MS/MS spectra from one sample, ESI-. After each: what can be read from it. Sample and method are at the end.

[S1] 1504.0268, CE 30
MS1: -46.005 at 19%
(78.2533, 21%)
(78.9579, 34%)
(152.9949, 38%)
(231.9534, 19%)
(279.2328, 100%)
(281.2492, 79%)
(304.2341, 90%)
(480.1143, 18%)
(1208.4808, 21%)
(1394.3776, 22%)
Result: Best ion formula, uncertain: C85H149O17P2-. (p = 0.53). RT 544 s.

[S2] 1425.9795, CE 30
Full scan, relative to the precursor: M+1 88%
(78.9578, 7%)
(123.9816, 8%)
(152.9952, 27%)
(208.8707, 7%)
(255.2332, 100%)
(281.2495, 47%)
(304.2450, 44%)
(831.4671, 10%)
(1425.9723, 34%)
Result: A weak lead: CL 70:5, C79H144O17P2, [M-H]-. A better scan would help confirm this. (p = 0.69). RT 563 s.

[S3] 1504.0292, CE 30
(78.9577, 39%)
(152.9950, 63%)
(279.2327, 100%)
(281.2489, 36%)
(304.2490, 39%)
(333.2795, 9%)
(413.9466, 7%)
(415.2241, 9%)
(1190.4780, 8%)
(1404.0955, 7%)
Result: Peaks explained: 415.2241 C21H36O6P-, 333.2795 C22H37O2-, 281.2489 C18H33O2-, 279.2327 C18H31O2-, 152.9950 C3H6O5P-. Best ion formula, uncertain: C85H149O17P2-. (p = 0.62). RT 539 s.

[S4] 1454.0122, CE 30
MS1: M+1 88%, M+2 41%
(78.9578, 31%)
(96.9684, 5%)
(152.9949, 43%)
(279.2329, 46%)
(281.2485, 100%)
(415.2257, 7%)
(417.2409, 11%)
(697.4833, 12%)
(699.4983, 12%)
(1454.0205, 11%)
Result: Likely formula C81H148O17P2 ([M-H]-, ion C81H147O17P2-). Class: Glycerophospholipids. A better scan would help confirm this. (p = 0.72). RT 547 s.

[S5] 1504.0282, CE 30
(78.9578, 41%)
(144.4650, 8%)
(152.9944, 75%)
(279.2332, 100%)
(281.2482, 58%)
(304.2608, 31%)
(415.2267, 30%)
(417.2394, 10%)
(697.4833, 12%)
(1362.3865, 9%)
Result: Peaks explained: 417.2394 C21H38O6P-, 281.2482 C18H33O2-, 279.2332 C18H31O2-. Best ion formula, uncertain: C85H149O17P2-. (p = 0.62). RT 542 s.

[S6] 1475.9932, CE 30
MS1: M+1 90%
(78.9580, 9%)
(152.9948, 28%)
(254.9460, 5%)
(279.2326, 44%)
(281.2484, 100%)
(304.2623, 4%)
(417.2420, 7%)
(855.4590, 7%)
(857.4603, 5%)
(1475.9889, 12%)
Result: Assigned ions: 281.2484 C18H33O2-, 279.2326 C18H31O2-. Best ion formula, uncertain: C83H145O17P2-. (p = 0.64). RT 546 s.

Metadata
Sample origin: Homo sapiens
Instrument: Thermo Q Exactive HF hybrid Orbitrap
Treatment: fatty acid supplementation
Genotype: HADHA mutant
Mass range: highmz
Time: 12 days
Material: iPSC-derived cardiomyocytes
Method: reversed phase C18, negative mode
Study: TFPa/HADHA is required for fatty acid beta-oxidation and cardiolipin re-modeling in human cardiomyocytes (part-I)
